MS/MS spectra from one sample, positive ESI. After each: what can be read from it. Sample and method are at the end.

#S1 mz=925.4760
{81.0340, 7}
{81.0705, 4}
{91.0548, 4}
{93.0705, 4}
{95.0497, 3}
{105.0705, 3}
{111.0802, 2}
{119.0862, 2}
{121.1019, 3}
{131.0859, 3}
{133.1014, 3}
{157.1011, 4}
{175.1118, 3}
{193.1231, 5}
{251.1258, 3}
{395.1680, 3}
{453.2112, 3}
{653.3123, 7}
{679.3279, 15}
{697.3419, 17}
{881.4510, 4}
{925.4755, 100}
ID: Low-mass fragments fit 157.1011 C12H13+, 133.1014 C10H13+, 131.0859 C10H11+, 119.0862 C9H11+, 111.0802 C7H11O+, 105.0705 C8H9+, 95.0497 C6H7O+, 93.0705 C7H9+, 91.0548 C7H7+, 81.0705 C6H9+, 81.0340 C5H5O+. It comes off at 269 s.

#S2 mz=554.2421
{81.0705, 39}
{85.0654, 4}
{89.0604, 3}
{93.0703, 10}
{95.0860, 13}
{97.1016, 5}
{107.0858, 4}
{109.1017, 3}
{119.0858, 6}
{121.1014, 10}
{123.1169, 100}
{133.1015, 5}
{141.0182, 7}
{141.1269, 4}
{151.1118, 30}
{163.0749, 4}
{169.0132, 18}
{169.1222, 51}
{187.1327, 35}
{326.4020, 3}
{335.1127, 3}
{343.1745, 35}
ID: Low-mass fragments fit 169.1222 C10H17O2+, 151.1118 C10H15O+, 133.1015 C10H13+, 123.1169 C9H15+, 121.1014 C9H13+, 119.0858 C9H11+, 95.0860 C7H11+, 93.0703 C7H9+, 81.0705 C6H9+. Formula candidates: C27H40NO9S+ 0.30; C23H40NO14+ 0.19. It comes off at 282 s.

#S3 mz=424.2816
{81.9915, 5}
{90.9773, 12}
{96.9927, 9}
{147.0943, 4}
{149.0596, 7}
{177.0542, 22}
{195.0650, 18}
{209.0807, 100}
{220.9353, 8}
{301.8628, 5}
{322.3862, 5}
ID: Formula candidates: C20H43NO6P+ 0.62. Top candidate: [M+H]+ of C20H42NO6P. Under C20H43NO6P+: fragments: 177.0542 C10H9O3+, 149.0596 C9H9O2+, 96.9927 C4HO3+, 81.9915 C3NO2+. It comes off at 552 s.

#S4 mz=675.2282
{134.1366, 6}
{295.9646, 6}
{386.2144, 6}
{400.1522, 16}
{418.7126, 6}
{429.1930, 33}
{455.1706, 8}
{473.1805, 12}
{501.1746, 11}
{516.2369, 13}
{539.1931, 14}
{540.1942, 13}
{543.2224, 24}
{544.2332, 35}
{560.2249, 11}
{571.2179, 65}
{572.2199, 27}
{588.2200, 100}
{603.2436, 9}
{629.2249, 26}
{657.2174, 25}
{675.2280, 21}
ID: Losses from the precursor: H2O to 657.2174, CH2O2 to 629.2249. It comes off at 384 s.

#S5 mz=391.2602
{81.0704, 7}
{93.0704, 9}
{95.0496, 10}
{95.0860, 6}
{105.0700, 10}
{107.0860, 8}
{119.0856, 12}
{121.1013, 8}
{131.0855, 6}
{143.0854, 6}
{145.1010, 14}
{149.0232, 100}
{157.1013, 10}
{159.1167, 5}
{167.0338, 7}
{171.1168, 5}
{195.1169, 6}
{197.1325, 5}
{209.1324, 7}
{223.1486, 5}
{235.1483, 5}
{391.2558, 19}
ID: Best ion formula, uncertain: C25H36NaO2+. This ion alone may not settle the call. Some main peaks are unassigned, so the spectrum may be mixed. It comes off at 357 s.

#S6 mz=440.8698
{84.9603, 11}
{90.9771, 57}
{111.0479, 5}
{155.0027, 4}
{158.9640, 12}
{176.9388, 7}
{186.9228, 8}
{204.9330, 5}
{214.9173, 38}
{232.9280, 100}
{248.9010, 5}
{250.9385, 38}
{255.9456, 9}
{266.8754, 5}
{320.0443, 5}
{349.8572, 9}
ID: Reads as inorganic or metal-containing ion. It comes off at 845 s.

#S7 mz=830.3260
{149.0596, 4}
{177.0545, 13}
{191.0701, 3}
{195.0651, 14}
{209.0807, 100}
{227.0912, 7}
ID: C34H56NO22+; most likely C17H26O11 as [2M+NH4]+. No structure assigned. This ion alone may not settle the call. It comes off at 181 s.
Peak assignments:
- 149.0596 = C9H9O2+
- 177.0545 = C10H9O3+
- 195.0651 = C10H11O4+
- 209.0807 = C11H13O4+
- 227.0912 = C11H15O5+

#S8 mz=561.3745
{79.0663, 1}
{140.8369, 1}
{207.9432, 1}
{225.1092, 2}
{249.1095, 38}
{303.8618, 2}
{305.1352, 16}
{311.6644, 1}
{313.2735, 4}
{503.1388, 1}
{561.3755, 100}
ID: Best ion formula, uncertain: C31H54NaO7+. It comes off at 605 s.
Peak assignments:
- 225.1092 = C10H18NaO4+
- 249.1095 = C12H18NaO4+
- 305.1352 = C15H22NaO5+
- 313.2735 = C19H37O3+
- 561.3755 = C31H54NaO7+ (precursor)

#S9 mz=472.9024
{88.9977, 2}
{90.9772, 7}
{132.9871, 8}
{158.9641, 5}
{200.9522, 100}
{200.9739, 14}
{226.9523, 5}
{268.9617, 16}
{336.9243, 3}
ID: Reads as inorganic or metal-containing ion. It comes off at 646 s.

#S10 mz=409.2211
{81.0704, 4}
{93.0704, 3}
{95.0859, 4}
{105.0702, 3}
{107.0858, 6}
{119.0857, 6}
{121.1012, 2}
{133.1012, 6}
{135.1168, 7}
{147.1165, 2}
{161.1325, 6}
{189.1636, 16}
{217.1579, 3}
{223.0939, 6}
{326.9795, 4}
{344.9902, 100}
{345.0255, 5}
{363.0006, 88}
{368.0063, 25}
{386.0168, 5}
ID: Low-mass fragments fit 161.1325 C12H17+, 135.1168 C10H15+, 133.1012 C10H13+, 119.0857 C9H11+, 107.0858 C8H11+. It comes off at 262 s.

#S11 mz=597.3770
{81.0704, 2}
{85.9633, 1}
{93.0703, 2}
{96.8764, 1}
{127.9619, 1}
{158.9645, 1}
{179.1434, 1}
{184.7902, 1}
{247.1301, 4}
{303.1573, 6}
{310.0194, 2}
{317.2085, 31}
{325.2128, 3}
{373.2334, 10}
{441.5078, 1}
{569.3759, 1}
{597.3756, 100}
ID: Low-mass fragments fit 93.0703 C7H9+, 81.0704 C6H9+. It comes off at 518 s.

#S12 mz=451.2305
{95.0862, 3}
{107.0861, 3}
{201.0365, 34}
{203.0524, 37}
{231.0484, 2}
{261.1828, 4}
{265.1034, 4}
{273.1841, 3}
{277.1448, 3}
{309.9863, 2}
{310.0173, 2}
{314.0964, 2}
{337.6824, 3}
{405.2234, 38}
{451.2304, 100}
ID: Low-mass fragments fit 107.0861 C8H11+, 95.0862 C7H11+. It comes off at 276 s.

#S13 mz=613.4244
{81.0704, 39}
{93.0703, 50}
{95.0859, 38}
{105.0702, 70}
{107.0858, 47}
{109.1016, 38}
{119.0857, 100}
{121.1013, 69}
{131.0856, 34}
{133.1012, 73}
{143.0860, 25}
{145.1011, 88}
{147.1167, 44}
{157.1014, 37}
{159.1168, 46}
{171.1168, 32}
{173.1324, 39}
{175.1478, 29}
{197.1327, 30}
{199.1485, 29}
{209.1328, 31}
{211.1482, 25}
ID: Best ion formula, uncertain: C41H57O4+. It comes off at 630 s.
Peak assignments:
- 81.0704 = C6H9+
- 93.0703 = C7H9+
- 95.0859 = C7H11+
- 105.0702 = C8H9+
- 107.0858 = C8H11+
- 109.1016 = C8H13+
- 119.0857 = C9H11+
- 121.1013 = C9H13+
- 131.0856 = C10H11+
- 133.1012 = C10H13+
- 143.0860 = C11H11+
- 145.1011 = C11H13+
- 147.1167 = C11H15+
- 157.1014 = C12H13+
- 159.1168 = C12H15+
- 171.1168 = C13H15+
- 173.1324 = C13H17+
- 175.1478 = C13H19+
- 197.1327 = C15H17+
- 199.1485 = C15H19+
- 209.1328 = C16H17+
- 211.1482 = C16H19+

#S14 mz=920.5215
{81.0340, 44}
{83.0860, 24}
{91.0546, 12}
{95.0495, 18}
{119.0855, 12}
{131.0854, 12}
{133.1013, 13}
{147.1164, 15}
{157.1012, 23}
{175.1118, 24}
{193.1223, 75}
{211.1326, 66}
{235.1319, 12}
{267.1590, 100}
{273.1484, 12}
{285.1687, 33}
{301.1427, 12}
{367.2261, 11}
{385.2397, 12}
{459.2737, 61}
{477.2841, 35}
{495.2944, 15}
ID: Best ion formula, uncertain: C45H78NO18+. It comes off at 269 s.
Peak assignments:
- 81.0340 = C5H5O+
- 83.0860 = C6H11+
- 91.0546 = C7H7+
- 95.0495 = C6H7O+
- 119.0855 = C9H11+
- 131.0854 = C10H11+
- 133.1013 = C10H13+
- 147.1164 = C11H15+
- 157.1012 = C12H13+
- 175.1118 = C12H15O+
- 193.1223 = C12H17O2+
- 211.1326 = C12H19O3+
- 267.1590 = C15H23O4+
- 273.1484 = C17H21O3+
- 301.1427 = C18H21O4+
- 367.2261 = C24H31O3+
- 385.2397 = C27H31NO+•
- 459.2737 = C27H39O6+
- 477.2841 = C27H41O7+
- 495.2944 = C27H43O8+

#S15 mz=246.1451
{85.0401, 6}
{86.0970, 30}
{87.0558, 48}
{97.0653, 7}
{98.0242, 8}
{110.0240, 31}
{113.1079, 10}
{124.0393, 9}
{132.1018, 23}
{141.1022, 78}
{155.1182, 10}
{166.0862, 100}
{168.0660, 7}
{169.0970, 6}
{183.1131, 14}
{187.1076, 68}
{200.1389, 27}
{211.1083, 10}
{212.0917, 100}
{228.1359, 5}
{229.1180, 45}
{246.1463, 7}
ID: C10H20N3O4+; most likely C10H19N3O4 as [M+H]+. No structure assigned. It comes off at 62 s.
Peak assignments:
- 85.0401 = C3H5N2O+ (C7H15NO3 lost)
- 86.0970 = C5H12N+ (C5H8N2O4 lost)
- 87.0558 = C3H7N2O+ (C7H13NO3 lost)
- 97.0653 = C6H9O+ (C4H11N3O3 lost)
- 98.0242 = C4H4NO2+ (C6H16N2O2 lost)
- 110.0240 = C5H4NO2+ (C5H16N2O2 lost)
- 113.1079 = C6H13N2+ (C4H7NO4 lost)
- 124.0393 = C6H6NO2+ (C4H14N2O2 lost)
- 132.1018 = C6H14NO2+ (C4H6N2O2 lost)
- 141.1022 = C7H13N2O+ (C3H7NO3 lost)
- 155.1182 = C8H15N2O+ (C2H5NO3 lost)
- 166.0862 = C9H12NO2+ (CH8N2O2 lost)
- 168.0660 = C8H10NO3+ (C2H10N2O lost)
- 169.0970 = C8H13N2O2+ (C2H7NO2 lost)
- 183.1131 = C9H15N2O2+ (CH5NO2 lost)
- 187.1076 = C8H15N2O3+ (C2H5NO lost)
- 200.1389 = C9H18N3O2+ (CH2O2 lost)
- 211.1083 = C10H15N2O3+ (H2O + NH3 lost)
- 229.1180 = C10H17N2O4+ (NH3 lost)
- 246.1463 = C10H20N3O4+ (precursor)
Structure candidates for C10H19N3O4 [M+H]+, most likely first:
- 0.18 Asparaginyl-Isoleucine, CCC(C)C(NC(=O)C(N)CC(N)=O)C(=O)O
- 0.04 Asn-Leu, CC(C)CC(NC(=O)C(N)CC(N)=O)C(=O)O
- 0.78 other

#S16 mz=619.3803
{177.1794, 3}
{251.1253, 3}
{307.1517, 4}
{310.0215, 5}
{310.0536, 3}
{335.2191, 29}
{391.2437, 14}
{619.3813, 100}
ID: Best ion formula, uncertain: C30H60KO10+. This ion alone may not settle the call. It comes off at 363 s.

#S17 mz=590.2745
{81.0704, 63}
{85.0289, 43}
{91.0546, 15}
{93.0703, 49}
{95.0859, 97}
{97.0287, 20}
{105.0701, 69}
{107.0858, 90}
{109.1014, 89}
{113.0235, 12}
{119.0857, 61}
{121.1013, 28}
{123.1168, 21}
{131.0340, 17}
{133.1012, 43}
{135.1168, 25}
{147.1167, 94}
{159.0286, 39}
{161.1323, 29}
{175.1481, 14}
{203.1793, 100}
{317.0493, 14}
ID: Formula candidates: C34H40NO8+ 0.64. Under C34H40NO8+: fragments: 203.1793 C15H23+, 175.1481 C13H19+, 161.1323 C12H17+, 159.0286 C6H7O5+, 147.1167 C11H15+, 135.1168 C10H15+, 133.1012 C10H13+, 131.0340 C5H7O4+, 123.1168 C9H15+, 121.1013 C9H13+, 119.0857 C9H11+, 113.0235 C5H5O3+, 109.1014 C8H13+, 107.0858 C8H11+, 105.0701 C8H9+, 97.0287 C5H5O2+, 95.0859 C7H11+, 93.0703 C7H9+, 91.0546 C7H7+, 85.0289 C4H5O2+, 81.0704 C6H9+. It comes off at 262 s.

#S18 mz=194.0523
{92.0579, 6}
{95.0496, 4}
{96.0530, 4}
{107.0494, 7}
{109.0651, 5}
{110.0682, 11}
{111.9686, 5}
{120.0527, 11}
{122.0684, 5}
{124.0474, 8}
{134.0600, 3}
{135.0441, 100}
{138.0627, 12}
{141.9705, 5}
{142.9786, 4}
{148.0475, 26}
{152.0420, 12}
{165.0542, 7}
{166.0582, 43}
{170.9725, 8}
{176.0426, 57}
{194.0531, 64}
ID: Best ion formula, uncertain: C10H9O4+. What was isolated is the M+1 isotope of that ion. It comes off at 157 s.

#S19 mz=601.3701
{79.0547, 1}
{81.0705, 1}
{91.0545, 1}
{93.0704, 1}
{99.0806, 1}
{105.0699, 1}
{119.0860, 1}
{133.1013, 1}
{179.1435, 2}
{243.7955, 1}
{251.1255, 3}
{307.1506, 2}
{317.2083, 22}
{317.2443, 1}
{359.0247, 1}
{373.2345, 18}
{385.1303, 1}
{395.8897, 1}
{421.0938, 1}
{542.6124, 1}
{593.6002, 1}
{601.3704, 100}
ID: Low-mass fragments fit 133.1013 C10H13+, 81.0705 C6H9+. Formula candidates: C33H54NaO8+ 0.35. It comes off at 426 s.

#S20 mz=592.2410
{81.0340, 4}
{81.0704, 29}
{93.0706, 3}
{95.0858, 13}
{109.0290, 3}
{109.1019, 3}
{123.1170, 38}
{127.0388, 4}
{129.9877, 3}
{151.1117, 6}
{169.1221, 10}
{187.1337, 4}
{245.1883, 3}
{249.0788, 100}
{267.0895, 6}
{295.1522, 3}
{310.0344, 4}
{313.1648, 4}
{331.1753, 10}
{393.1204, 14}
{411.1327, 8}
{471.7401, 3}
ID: Low-mass fragments fit 169.1221 C10H17O2+, 151.1117 C10H15O+, 123.1170 C9H15+, 95.0858 C7H11+, 81.0704 C6H9+. Formula candidates: C26H42NO12S+ 0.14. It comes off at 310 s.

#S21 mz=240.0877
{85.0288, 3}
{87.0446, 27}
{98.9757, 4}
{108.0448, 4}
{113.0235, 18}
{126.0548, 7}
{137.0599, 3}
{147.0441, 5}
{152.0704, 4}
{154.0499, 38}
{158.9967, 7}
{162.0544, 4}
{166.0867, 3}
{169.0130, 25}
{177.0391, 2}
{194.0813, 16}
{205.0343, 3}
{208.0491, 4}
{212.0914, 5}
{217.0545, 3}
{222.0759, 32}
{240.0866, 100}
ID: C11H14NO5+; most likely C11H13NO5 as [M+H]+. No structure assigned. It comes off at 59 s.
Peak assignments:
- 85.0288 = C4H5O2+ (C7H9NO3 lost)
- 87.0446 = C4H7O2+ (C7H7NO3 lost)
- 108.0448 = C6H6NO+ (C5H8O4 lost)
- 113.0235 = C5H5O3+ (C6H9NO2 lost)
- 126.0548 = C6H8NO2+ (C5H6O3 lost)
- 137.0599 = C8H9O2+ (C3H5NO3 lost)
- 147.0441 = C9H7O2+ (C2H7NO3 lost)
- 152.0704 = C8H10NO2+ (C3H4O3 lost)
- 154.0499 = C7H8NO3+ (C4H6O2 lost)
- 162.0544 = C9H8NO2+ (C2H6O3 lost)
- 166.0867 = C9H12NO2+ (C2H2O3 lost)
- 169.0130 = C7H5O5+ (C4H9N lost)
- 194.0813 = C10H12NO3+ (CH2O2 lost)
- 212.0914 = C10H14NO4+ (CO lost)
- 222.0759 = C11H12NO4+ (H2O lost)
- 240.0866 = C11H14NO5+ (precursor)

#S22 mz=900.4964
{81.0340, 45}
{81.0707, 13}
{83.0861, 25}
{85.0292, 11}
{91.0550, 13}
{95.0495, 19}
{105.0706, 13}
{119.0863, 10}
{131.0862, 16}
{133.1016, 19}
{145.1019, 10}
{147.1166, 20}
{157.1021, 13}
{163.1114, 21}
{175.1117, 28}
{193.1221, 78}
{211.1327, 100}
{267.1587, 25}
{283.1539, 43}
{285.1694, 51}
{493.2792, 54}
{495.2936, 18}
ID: Best ion formula, uncertain: C45H74NO17+. It comes off at 299 s.
Peak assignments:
- 81.0340 = C5H5O+
- 81.0707 = C6H9+
- 83.0861 = C6H11+
- 85.0292 = C4H5O2+
- 91.0550 = C7H7+
- 95.0495 = C6H7O+
- 105.0706 = C8H9+
- 119.0863 = C9H11+
- 131.0862 = C10H11+
- 133.1016 = C10H13+
- 145.1019 = C11H13+
- 147.1166 = C11H15+
- 157.1021 = C12H13+
- 163.1114 = C11H15O+
- 175.1117 = C12H15O+
- 193.1221 = C12H17O2+
- 211.1327 = C12H19O3+
- 267.1587 = C15H23O4+
- 283.1539 = C15H23O5+
- 285.1694 = C15H25O5+
- 493.2792 = C27H41O8+

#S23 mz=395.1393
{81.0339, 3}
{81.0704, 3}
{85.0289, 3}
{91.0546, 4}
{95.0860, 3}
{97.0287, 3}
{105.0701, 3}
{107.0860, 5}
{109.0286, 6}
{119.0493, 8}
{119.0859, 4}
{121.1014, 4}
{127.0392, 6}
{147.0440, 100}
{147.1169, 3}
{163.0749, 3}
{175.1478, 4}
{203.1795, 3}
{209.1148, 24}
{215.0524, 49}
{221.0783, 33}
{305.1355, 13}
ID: Low-mass fragments fit 127.0392 C6H7O3+, 109.0286 C6H5O2+. It comes off at 249 s.

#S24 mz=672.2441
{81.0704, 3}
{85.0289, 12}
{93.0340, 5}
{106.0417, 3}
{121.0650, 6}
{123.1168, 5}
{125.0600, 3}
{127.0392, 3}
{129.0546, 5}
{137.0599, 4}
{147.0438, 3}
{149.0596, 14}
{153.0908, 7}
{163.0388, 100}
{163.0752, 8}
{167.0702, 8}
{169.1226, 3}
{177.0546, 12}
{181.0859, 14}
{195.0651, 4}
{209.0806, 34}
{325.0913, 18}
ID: Low-mass fragments fit 129.0546 C6H9O3+, 121.0650 C8H9O+, 85.0289 C4H5O2+. Formula candidates: C37H38NO11+ 0.44; C25H42N3O18+ 0.11. It comes off at 207 s.

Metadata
Organism or sample type: Stachytarpheta cayennensis
Instrument: Q Exactive
Material: plant
Latitude and longitude as deposited: 21.64 N, 158.05 W
Method: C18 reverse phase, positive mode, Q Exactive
Extract: methanol-water (4:1)
Project: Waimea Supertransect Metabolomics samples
